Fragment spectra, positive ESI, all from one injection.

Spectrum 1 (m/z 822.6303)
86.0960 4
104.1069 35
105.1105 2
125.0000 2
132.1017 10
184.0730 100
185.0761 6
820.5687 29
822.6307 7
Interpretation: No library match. No confident formula. By mass alone: 132.1017 C6H14NO2+, 104.1069 C5H14NO+. Often a marker: 104.1069 (choline); isomers are possible. Retention 1184 s.

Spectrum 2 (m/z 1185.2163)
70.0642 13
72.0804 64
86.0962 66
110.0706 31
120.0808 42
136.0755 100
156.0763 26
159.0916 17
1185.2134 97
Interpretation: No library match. No confident formula. By mass alone: 159.0916 C10H11N2+, 156.0763 C6H10N3O2+, 136.0755 C8H10NO+, 120.0808 C8H10N+, 86.0962 C5H12N+, 72.0804 C4H10N+. Often a marker: 159.0916 (tryptophan immonium), 136.0755 (tyrosine immonium), 120.0808 (phenylalanine immonium); isomers are possible. Retention 543 s.

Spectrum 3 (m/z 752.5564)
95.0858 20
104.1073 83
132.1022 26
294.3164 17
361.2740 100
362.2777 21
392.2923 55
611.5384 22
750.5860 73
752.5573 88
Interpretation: C43H79NO7P+; most likely C43H78NO7P as [M+H]+. No structure assigned. Class: Glycerophospholipids. (p = 0.93). Retention 1290 s.
Assigned peaks: 752.5573: precursor; 611.5384: C41H71O3+; 392.2923: C20H43NO4P+; 361.2740: C23H37O3+; 294.3164: C20H40N+; 132.1022: C6H14NO2+; 104.1073: C5H14NO+; 95.0858: C7H11+

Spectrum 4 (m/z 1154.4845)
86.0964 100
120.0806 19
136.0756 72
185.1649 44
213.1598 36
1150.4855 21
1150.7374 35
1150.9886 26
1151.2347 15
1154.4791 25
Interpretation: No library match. No confident formula. By mass alone: 136.0756 C8H10NO+, 120.0806 C8H10N+, 86.0964 C5H12N+. Often a marker: 136.0756 (tyrosine immonium), 120.0806 (phenylalanine immonium), 86.0964 (leucine or isoleucine immonium); isomers are possible. Retention 499 s.

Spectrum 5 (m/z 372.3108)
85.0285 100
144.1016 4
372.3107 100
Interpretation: Ion formula C21H42NO4+; adduct and structure open. Class: Fatty Acyls. This scan alone may not settle the call. (p = 0.94). Retention 778 s.
Assigned peaks: 372.3107: precursor; 144.1016: C7H14NO2+; 85.0285: C4H5O2+

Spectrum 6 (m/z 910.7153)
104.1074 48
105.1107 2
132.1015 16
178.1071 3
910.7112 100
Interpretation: Ion formula probably C56H96NO8+. Retention 1346 s.
Assigned peaks: 910.7112: precursor; 178.1071: C7H16NO4+; 132.1015: C6H14NO2+; 104.1074: C5H14NO+

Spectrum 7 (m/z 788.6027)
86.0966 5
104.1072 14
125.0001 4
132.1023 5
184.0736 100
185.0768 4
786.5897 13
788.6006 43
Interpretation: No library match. No confident formula. By mass alone: 104.1072 C5H14NO+, 86.0966 C5H12N+. Retention 1247 s.

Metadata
Species: Orbicella faveolata
Instrument: impact II
Preparation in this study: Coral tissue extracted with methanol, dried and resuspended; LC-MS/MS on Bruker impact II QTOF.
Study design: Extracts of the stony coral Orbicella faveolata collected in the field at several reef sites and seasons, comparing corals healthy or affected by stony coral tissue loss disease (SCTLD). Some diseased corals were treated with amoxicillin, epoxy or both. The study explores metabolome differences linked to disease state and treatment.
Sample: setting: ECA; material: coral tissue extract; treatment: amoxicillin; health: healthy (SCTLD absent); time: Winter
Study: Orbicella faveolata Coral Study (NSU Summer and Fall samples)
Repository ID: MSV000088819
